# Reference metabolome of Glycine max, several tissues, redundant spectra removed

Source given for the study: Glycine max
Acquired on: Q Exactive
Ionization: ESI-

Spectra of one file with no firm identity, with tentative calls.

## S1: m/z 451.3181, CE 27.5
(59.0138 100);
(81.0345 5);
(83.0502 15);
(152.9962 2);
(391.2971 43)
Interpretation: Mass differences fit C2H4O2 to 391.2971. Candidate ion formulas, none certain: C25H43N2O5- 0.56; C23H48O6P- 0.41. The first would be C25H44N2O5 as [M-H]-. Under C25H43N2O5-: assigned ions: 391.2971 C23H39N2O3-, 83.0502 C5H7O-, 81.0345 C5H5O-, 59.0138 C2H3O2-. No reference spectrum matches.

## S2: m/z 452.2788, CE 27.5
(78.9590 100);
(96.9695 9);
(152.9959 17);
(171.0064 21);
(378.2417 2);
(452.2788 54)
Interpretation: [M-H]- of C21H44NO7P; probably GPNAE 16:0, CCCCCCCCCCCCCCCC(=O)NCCOP(=O)(O)OCC(O)CO or a near isomer. Likely class: Glycerophospholipids. (p = 0.79).
Peak assignments: m/z 78.9590 O3P- | m/z 96.9695 H2O4P- | m/z 152.9959 C3H6O5P- | m/z 171.0064 C3H8O6P- | m/z 452.2788 C21H43NO7P- (precursor)
Ranked candidates for C21H44NO7P [M-H]-: GPNAE 16:0, CCCCCCCCCCCCCCCC(=O)NCCOP(=O)(O)OCC(O)CO: 79% | CCCCCCCCCCCCCCCC(=O)C(CN)OP(=O)(O)OCC(O)CO: 9% | something else: 12%

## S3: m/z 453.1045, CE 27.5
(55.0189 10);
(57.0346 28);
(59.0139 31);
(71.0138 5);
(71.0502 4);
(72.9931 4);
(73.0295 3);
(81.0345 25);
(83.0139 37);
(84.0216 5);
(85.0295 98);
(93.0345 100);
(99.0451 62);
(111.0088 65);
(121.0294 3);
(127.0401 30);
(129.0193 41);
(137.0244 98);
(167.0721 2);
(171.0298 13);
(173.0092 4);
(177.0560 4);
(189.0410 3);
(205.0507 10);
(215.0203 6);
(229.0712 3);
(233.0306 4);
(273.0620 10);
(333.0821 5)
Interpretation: Ion C20H21O12-, likely [M-H]- of C20H22O12; structure open. (p = 0.83).
Peak assignments: m/z 55.0189 C3H3O- | m/z 57.0346 C3H5O- | m/z 59.0139 C2H3O2- | m/z 71.0138 C3H3O2- | m/z 71.0502 C4H7O- | m/z 81.0345 C5H5O- | m/z 83.0139 C4H3O2- | m/z 85.0295 C4H5O2- | m/z 93.0345 C6H5O- | m/z 99.0451 C5H7O2- | m/z 111.0088 C5H3O3- | m/z 127.0401 C6H7O3- | m/z 129.0193 C5H5O4- | m/z 137.0244 C7H5O3- | m/z 171.0298 C7H7O5- | m/z 177.0560 C10H9O3- | m/z 205.0507 C11H9O4- | m/z 215.0203 C8H7O7- | m/z 273.0620 C11H13O8- (C9H8O4 lost) | m/z 333.0821 C13H17O10- (C7H4O2 lost)
Ranked candidates for C20H22O12 [M-H]-: COC(=O)C1OC(Oc2ccccc2C(=O)O)C(OC(C)=O)C(OC(C)=O)C1OC(C)=O: 38% | COC(=O)C1OC(Oc2ccc(C=O)c(O)c2)C(OC(C)=O)C(OC(C)=O)C1OC(C)=O: 3% | COC(=O)C1OC(Oc2ccc(C=O)c(O)c2)C(CC(=O)O)C(CC(=O)O)C1CC(=O)O: 3% | something else: 56%

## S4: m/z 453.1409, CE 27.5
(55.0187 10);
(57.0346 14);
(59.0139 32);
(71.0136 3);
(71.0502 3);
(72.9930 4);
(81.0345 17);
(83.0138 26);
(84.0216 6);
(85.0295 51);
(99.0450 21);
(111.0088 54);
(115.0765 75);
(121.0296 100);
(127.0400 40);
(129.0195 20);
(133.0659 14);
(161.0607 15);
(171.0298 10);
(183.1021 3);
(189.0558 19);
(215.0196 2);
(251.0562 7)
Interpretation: Best ion formula, uncertain: C21H25O11-. (p = 0.83).
Peak assignments: m/z 55.0187 C3H3O- | m/z 57.0346 C3H5O- | m/z 59.0139 C2H3O2- | m/z 81.0345 C5H5O- | m/z 83.0138 C4H3O2- | m/z 85.0295 C4H5O2- | m/z 99.0450 C5H7O2- | m/z 111.0088 C5H3O3- | m/z 115.0765 C6H11O2- | m/z 121.0296 C7H5O2- | m/z 127.0400 C6H7O3- | m/z 129.0195 C5H5O4- | m/z 133.0659 C9H9O- | m/z 161.0607 C10H9O2- | m/z 171.0298 C7H7O5- | m/z 189.0558 C11H9O3- | m/z 251.0562 C12H11O6-

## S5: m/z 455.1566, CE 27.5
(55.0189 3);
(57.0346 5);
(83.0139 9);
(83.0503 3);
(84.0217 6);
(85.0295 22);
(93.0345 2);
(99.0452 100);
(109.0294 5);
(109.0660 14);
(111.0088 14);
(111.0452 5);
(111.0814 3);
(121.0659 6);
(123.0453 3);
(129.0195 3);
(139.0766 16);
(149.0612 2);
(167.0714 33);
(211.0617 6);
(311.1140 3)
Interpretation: Ion C21H27O11-, likely [M-H]- of C21H28O11; structure open. (p = 0.82).
Peak assignments: m/z 57.0346 C3H5O- | m/z 83.0139 C4H3O2- | m/z 85.0295 C4H5O2- | m/z 99.0452 C5H7O2- | m/z 109.0294 C6H5O2- | m/z 109.0660 C7H9O- | m/z 111.0088 C5H3O3- | m/z 111.0452 C6H7O2- | m/z 121.0659 C8H9O- | m/z 139.0766 C8H11O2- | m/z 167.0714 C9H11O3- | m/z 211.0617 C10H11O5-

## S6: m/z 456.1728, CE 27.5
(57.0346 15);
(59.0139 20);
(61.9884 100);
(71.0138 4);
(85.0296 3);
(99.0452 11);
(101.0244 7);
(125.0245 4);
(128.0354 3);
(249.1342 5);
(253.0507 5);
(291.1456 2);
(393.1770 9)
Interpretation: Best ion formula, uncertain: C17H30NO13-. (p = 0.68).
Peak assignments: m/z 57.0346 C3H5O- | m/z 59.0139 C2H3O2- | m/z 99.0452 C5H7O2- | m/z 101.0244 C4H5O3- | m/z 249.1342 C11H21O6-

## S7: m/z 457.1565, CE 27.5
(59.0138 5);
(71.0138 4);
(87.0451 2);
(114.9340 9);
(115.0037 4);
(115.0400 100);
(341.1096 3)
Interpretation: Best ion formula, uncertain: C17H29O14-. (p = 0.77).
Peak assignments: m/z 59.0138 C2H3O2- | m/z 115.0037 C4H3O4- | m/z 115.0400 C5H7O3-

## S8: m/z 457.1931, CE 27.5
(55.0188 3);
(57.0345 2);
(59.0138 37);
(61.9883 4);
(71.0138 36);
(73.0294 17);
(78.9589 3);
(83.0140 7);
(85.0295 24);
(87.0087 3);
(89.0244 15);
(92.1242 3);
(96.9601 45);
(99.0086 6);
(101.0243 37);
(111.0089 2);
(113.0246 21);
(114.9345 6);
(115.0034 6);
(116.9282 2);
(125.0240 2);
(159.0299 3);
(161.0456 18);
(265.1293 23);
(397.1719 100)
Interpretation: Ion C18H33O13-, likely [M+CH3COO]- of C16H30O11; structure open. (p = 0.86).
Peak assignments: m/z 59.0138 C2H3O2- | m/z 71.0138 C3H3O2- | m/z 73.0294 C3H5O2- | m/z 83.0140 C4H3O2- | m/z 85.0295 C4H5O2- | m/z 89.0244 C3H5O3- | m/z 99.0086 C4H3O3- | m/z 101.0243 C4H5O3- | m/z 113.0246 C5H5O3- | m/z 115.0034 C4H3O4- | m/z 161.0456 C6H9O5- | m/z 265.1293 C11H21O7- (C7H12O6 lost) | m/z 397.1719 C16H29O11- (C2H4O2 lost)

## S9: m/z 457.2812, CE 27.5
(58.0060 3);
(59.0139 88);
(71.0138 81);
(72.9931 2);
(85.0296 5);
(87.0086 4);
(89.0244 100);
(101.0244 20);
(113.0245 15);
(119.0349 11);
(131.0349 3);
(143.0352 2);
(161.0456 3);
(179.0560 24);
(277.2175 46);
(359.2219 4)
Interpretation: Best ion formula, uncertain: C24H41O8-. (p = 0.60).
Peak assignments: m/z 59.0139 C2H3O2- | m/z 71.0138 C3H3O2- | m/z 85.0296 C4H5O2- | m/z 87.0086 C3H3O3- | m/z 89.0244 C3H5O3- | m/z 101.0244 C4H5O3- | m/z 113.0245 C5H5O3- | m/z 119.0349 C4H7O4- | m/z 179.0560 C6H11O6- | m/z 277.2175 C18H29O2- (C6H12O6 lost) | m/z 359.2219 C22H31O4- (C2H10O4 lost)

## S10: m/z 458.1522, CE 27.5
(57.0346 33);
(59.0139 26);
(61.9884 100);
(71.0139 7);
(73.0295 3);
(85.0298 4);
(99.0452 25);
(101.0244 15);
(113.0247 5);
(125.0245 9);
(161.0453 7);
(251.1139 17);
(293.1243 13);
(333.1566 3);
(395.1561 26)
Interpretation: Best ion formula, uncertain: C16H28NO14-. (p = 0.83).
Peak assignments: m/z 57.0346 C3H5O- | m/z 59.0139 C2H3O2- | m/z 71.0139 C3H3O2- | m/z 99.0452 C5H7O2- | m/z 101.0244 C4H5O3- | m/z 113.0247 C5H5O3- | m/z 125.0245 C6H5O3- | m/z 161.0453 C6H9O5- | m/z 251.1139 C10H19O7- | m/z 293.1243 C12H21O8- (C4H7NO6 lost)

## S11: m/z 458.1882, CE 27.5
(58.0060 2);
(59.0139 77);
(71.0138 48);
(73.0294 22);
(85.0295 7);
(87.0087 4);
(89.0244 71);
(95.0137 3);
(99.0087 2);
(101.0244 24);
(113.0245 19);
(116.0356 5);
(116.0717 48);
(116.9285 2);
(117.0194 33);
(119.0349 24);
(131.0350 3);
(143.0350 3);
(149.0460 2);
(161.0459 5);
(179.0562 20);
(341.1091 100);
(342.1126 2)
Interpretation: Reads as magnesium adduct ion (MgC17H30N4O9-). (p = 0.52)

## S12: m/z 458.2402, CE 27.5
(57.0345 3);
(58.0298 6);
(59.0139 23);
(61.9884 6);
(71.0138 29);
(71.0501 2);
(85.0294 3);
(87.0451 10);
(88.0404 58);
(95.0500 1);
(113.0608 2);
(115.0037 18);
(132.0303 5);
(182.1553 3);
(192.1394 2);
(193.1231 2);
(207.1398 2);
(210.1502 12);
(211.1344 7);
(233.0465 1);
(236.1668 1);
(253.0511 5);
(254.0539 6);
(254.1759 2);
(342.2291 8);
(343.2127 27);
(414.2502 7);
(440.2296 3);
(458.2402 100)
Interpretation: Mass differences fit CO2 to 414.2502. Candidate ion formulas, none certain: C22H36NO9- 0.83. Under C22H36NO9-: main product ions: 440.2296 C22H34NO8-, 414.2502 C21H36NO7-, 343.2127 C18H31O6-, 342.2291 C18H32NO5-, 211.1344 C12H19O3-, 210.1502 C12H20NO2-, 182.1553 C11H20NO-, 132.0303 C4H6NO4-, 115.0037 C4H3O4-, 88.0404 C3H6NO2-, 87.0451 C4H7O2-, 85.0294 C4H5O2-, 71.0501 C4H7O-, 71.0138 C3H3O2-, 59.0139 C2H3O2-, 58.0298 C2H4NO-, 57.0345 C3H5O-. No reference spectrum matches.

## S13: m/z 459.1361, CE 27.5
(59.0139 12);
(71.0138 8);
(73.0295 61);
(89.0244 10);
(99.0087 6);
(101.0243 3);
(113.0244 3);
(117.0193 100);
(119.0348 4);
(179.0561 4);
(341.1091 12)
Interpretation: Best ion formula, uncertain: C16H27O15-. (p = 0.76).
Peak assignments: m/z 59.0139 C2H3O2- | m/z 71.0138 C3H3O2- | m/z 73.0295 C3H5O2- | m/z 89.0244 C3H5O3- | m/z 99.0087 C4H3O3- | m/z 117.0193 C4H5O4- | m/z 341.1091 C12H21O11- (C4H6O4 lost)

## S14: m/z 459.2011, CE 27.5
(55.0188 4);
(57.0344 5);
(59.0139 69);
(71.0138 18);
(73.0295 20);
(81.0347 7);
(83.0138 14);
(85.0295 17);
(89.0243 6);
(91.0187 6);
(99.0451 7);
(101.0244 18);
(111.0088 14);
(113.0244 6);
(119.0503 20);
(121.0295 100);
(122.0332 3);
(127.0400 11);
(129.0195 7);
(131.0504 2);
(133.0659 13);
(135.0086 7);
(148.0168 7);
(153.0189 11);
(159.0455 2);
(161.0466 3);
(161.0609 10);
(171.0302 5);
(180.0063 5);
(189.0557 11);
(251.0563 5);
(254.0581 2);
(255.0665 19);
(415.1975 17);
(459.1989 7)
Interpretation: Low-mass fragments fit 129.0195 C5H5O4-, 127.0400 C6H7O3-, 113.0244 C5H5O3-, 111.0088 C5H3O3-, 101.0244 C4H5O3-, 99.0451 C5H7O2-, 89.0243 C3H5O3-, 85.0295 C4H5O2-, 83.0138 C4H3O2-, 81.0347 C5H5O-, 73.0295 C3H5O2-, 71.0138 C3H3O2-, 59.0139 C2H3O2-, 57.0344 C3H5O-. Candidate ion formulas, none certain: C25H31O8- 0.33. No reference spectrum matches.

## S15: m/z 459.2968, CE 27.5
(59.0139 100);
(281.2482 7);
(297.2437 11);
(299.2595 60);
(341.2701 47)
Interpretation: Best ion formula, uncertain: C24H43O8-. (p = 0.89).
Peak assignments: m/z 59.0139 C2H3O2- | m/z 281.2482 C18H33O2- (C6H10O6 lost) | m/z 297.2437 C18H33O3- (C6H10O5 lost) | m/z 299.2595 C18H35O3- (C6H8O5 lost) | m/z 341.2701 C20H37O4- (C4H6O4 lost)

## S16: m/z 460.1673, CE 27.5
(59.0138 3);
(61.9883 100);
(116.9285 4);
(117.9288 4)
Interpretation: Candidate ion formulas, none certain: C16H30NO14- 0.75. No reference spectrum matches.
